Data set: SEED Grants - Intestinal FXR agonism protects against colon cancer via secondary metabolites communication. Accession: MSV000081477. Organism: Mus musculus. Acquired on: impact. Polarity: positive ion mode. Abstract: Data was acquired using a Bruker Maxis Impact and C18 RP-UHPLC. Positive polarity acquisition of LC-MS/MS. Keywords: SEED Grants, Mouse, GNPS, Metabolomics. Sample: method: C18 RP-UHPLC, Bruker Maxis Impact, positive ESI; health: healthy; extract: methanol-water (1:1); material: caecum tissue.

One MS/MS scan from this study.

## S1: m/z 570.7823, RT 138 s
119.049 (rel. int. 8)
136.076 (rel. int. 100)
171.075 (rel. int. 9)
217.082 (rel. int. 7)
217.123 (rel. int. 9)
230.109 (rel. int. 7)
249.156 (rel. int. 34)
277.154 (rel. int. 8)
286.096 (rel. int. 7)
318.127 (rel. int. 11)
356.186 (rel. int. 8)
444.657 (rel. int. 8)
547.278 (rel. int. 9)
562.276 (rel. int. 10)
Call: Fragments with one fitting formula: 136.076 C8H10NO+.
